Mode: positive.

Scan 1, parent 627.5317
341.304 <100> [C21H41O3+]; 95.085 <69> [C7H11+]; 91.054 <42> [C7H7+]; 119.085 <42> [C9H11+]; 109.101 <36> [C8H13+]; 105.070 <30> [C8H9+]; 133.101 <29> [C10H13+]; 93.070 <21> [C7H9+]; 203.179 <21> [C15H23+]; 97.101 <18> [C7H13+]; 121.101 <17> [C9H13+]; 627.532 <17> [C41H71O4+ precursor]; 131.085 <16> [C10H11+]; 117.070 <15> [C9H9+]; 123.117 <15> [C9H15+]; 147.117 <14> [C11H15+]; 107.085 <13> [C8H11+]; 145.101 <9> [C11H13+]; 171.117 <9> [C13H15+]; 161.132 <8> [C12H17+]; 157.101 <8> [C12H13+]; 111.117 <8> [C8H15+]; 395.316 <7> [C24H43O4+]; 267.268 <7> [C18H35O+]; 137.132 <7> [C10H17+]; 97.065 <6> [C6H9O+]; 175.148 <6> [C13H19+]; 269.226 <6> [C20H29+]; 135.117 <6> [C10H15+]; 185.132 <6> [C14H17+]; 129.070 <5> [C10H9+]; 123.080 <5> [C8H11O+]; 143.085 <5> [C11H11+]; 159.117 <4> [C12H15+]; 149.132 <4> [C11H17+]; 189.164 <4>
Tentative composition C41H71O4+. Elutes at 50.7 min.

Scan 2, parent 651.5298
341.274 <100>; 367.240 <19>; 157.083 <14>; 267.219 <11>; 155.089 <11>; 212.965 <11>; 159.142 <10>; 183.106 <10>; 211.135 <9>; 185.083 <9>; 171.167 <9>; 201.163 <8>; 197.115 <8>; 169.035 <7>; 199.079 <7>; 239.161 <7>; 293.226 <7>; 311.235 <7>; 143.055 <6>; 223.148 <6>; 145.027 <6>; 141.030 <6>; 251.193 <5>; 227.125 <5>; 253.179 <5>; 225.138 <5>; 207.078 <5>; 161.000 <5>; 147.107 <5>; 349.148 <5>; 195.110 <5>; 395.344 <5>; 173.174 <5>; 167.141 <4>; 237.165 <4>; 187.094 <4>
Ion formula C43H71O4+; adduct and structure open. A better scan would help confirm this. Some main peaks are unassigned, so the spectrum may be mixed. Elutes at 50.9 min.

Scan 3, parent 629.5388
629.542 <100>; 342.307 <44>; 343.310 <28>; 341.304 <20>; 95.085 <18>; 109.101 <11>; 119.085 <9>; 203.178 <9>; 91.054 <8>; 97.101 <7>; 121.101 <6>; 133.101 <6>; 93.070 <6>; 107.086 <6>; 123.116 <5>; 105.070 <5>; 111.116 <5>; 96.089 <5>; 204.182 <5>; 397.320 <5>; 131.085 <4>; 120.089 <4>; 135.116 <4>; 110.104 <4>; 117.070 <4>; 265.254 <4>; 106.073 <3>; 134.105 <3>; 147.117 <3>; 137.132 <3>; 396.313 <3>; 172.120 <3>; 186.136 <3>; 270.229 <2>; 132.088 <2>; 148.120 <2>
Tentative composition C41H71O4+. What was isolated is the M+2 isotope of that ion. Elutes at 51.1 min.

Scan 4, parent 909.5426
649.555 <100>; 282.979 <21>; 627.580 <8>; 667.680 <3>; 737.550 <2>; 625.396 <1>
Tentatively the lipid PI 38:4 (C47H83O13P, [M+Na]+). A better scan would help confirm this. Elutes at 51.2 min.

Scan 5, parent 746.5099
184.073 <100> [C5H15NO4P+]; 385.273 <77> [C25H37O3+]; 362.245 <22> [C18H37NO4P+]; 185.077 <13>; 264.268 <12> [C18H34N+]; 93.070 <12> [C7H9+]; 119.085 <9> [C9H11+]; 91.054 <9> [C7H7+]; 95.085 <9> [C7H11+]; 105.070 <8> [C8H9+]; 131.085 <8> [C10H11+]; 133.101 <7> [C10H13+]; 107.085 <7> [C8H11+]; 145.101 <7> [C11H13+]; 121.101 <6> [C9H13+]; 117.070 <5> [C9H9+]; 198.089 <5> [C6H17NO4P+]; 109.101 <4>; 147.117 <4>; 195.002 <4>; 159.116 <4>; 135.117 <3>; 125.000 <3>; 129.070 <3>; 161.132 <3>; 157.101 <3>; 173.132 <3>; 143.085 <2>; 186.078 <2>; 171.117 <2>; 282.279 <2>; 146.981 <1>; 161.095 <1>; 648.499 <1>; 647.501 <1>; 169.100 <1>
Tentative composition C43H73NO7P+. Class: Glycerophospholipids. A better scan would help confirm this. Elutes at 51.2 min.

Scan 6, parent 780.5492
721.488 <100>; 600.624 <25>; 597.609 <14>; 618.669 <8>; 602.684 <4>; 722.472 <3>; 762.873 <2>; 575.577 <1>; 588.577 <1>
Tentative composition C44H79NO8P+. A better scan would help confirm this. Some main peaks are unassigned, so the spectrum may be mixed. Elutes at 51.9 min.

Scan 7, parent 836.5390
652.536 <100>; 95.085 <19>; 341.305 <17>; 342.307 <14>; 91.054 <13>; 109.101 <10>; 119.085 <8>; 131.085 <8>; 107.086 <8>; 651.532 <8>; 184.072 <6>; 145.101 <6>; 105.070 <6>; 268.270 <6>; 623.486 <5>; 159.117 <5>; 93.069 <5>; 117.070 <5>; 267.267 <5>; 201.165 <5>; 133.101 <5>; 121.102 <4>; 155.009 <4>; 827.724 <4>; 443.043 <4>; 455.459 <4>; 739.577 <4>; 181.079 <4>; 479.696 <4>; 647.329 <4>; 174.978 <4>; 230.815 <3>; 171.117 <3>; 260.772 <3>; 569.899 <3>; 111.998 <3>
Ion formula C46H79NO10P+; adduct and structure open. Elutes at 52.0 min.

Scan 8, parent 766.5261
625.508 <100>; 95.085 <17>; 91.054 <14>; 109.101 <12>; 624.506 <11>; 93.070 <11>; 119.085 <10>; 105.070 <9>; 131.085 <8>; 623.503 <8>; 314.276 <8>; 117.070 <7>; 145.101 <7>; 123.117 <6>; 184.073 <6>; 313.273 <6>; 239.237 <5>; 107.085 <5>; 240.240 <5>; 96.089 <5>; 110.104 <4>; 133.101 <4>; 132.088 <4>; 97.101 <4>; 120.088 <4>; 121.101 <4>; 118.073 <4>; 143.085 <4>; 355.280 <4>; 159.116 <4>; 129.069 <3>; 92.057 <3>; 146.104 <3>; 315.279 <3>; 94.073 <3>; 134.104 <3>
Tentative composition C43H75NO8P+. What was isolated is the M+2 isotope of that ion. Elutes at 52.0 min.

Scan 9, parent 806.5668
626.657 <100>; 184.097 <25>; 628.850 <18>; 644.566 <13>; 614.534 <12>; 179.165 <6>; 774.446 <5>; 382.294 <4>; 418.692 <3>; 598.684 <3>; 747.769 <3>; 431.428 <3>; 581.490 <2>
Tentative composition C46H81NO8P+. Some main peaks are unassigned, so the spectrum may be mixed. Elutes at 52.3 min.

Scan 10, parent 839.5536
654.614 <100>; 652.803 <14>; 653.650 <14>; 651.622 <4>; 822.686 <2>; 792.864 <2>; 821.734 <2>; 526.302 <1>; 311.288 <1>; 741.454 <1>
Tentative composition C48H81NaO8P+. Another ion of the same compound would help confirm this. Elutes at 52.4 min.

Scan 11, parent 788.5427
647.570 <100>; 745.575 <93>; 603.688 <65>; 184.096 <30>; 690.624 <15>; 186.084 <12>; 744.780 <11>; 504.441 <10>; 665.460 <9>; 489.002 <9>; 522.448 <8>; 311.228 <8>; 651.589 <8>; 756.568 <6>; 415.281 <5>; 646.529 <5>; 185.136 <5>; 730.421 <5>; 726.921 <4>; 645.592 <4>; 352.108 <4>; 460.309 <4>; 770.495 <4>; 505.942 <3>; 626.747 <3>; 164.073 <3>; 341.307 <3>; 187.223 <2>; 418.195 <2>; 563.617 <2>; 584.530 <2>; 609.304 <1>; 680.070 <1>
Ion formula C42H79NO10P+; adduct and structure open. A better scan would help confirm this. Elutes at 52.5 min.

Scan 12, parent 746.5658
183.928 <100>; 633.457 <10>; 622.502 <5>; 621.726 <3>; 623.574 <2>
Tentative composition C41H81NO8P+. A better scan would help confirm this. Some main peaks are unassigned, so the spectrum may be mixed. Elutes at 52.6 min.

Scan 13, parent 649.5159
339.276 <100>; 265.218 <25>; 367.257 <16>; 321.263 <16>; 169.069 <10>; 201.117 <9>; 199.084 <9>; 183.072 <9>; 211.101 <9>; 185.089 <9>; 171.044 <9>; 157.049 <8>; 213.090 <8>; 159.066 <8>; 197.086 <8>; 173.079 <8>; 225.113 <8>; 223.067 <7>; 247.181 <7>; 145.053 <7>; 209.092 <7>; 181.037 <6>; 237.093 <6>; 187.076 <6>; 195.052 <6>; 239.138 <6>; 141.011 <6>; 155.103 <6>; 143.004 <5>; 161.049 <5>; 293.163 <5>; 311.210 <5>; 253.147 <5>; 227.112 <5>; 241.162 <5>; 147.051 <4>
Tentative composition C43H69O4+. A better scan would help confirm this. Some main peaks are unassigned, so the spectrum may be mixed. Elutes at 52.6 min.

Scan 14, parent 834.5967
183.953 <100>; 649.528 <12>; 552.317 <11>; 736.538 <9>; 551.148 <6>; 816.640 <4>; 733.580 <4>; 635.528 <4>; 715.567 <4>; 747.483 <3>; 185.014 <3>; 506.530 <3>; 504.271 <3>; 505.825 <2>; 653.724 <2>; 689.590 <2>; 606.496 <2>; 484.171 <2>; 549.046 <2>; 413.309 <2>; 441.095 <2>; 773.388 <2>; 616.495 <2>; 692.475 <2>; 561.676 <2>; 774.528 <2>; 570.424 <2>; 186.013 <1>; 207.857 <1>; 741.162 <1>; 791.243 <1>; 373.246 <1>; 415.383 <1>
Tentative composition C48H85NO8P+. Elutes at 52.6 min.

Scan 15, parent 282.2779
282.279 <100> [C18H36NO+ precursor]; 247.241 <36> [C18H31+ loss of H2O + NH3]; 265.252 <33> [C18H33O+ loss of NH3]; 97.101 <15> [C7H13+ loss of C11H23NO]; 135.117 <13> [C10H15+ loss of C8H21NO]; 114.091 <13> [C6H12NO+ loss of C12H24]; 111.117 <12> [C8H15+ loss of C10H21NO]; 149.132 <11> [C11H17+ loss of C7H19NO]; 95.085 <10> [C7H11+ loss of C11H25NO]; 128.107 <9> [C7H14NO+ loss of C11H22]; 109.101 <9> [C8H13+ loss of C10H23NO]; 121.101 <9> [C9H13+ loss of C9H23NO]; 163.148 <8>; 142.122 <7> [C8H16NO+ loss of C10H20]; 100.076 <6> [C5H10NO+ loss of C13H26]; 125.096 <6> [C8H13O+ loss of C10H23N]; 177.163 <6>; 123.117 <6> [C9H15+ loss of C9H21NO]; 111.080 <6> [C7H11O+ loss of C11H25N]; 156.138 <6> [C9H18NO+ loss of C9H18]; 139.111 <5> [C9H15O+ loss of C9H21N]; 97.065 <5> [C6H9O+ loss of C12H27N]; 191.179 <4>; 107.085 <4> [C8H11+ loss of C10H25NO]; 170.153 <4> [C10H20NO+ loss of C8H16]; 153.127 <4> [C10H17O+ loss of C8H19N]; 184.169 <3> [C11H22NO+ loss of C7H14]; 137.132 <3> [C10H17+ loss of C8H19NO]; 198.185 <3> [C12H24NO+ loss of C6H12]; 125.132 <3> [C9H17+ loss of C9H19NO]; 212.200 <3> [C13H26NO+ loss of C5H10]; 226.216 <3> [C14H28NO+ loss of C4H8]; 165.163 <3> [C12H21+ loss of C6H15NO]; 151.148 <3> [C11H19+ loss of C7H17NO]; 167.143 <2> [C11H19O+ loss of C7H17N]; 181.158 <2> [C12H21O+ loss of C6H15N]
Tentatively the lipid FA 18:1 amide (C18H35NO, [M+H]+). Elutes at 52.8 min.

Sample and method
Species: Mus musculus
Mass spectrometer: LTQ Orbitrap Velos
Sample metadata: method: LC-MS/MS lipidomics, positive mode, C18 150 mm; material: brain cortex; time: 4 days; treatment: West Nile virus E218A mutant; strain: C57BL/6J; extract: MPLEx chloroform/methanol, lipid phase
Data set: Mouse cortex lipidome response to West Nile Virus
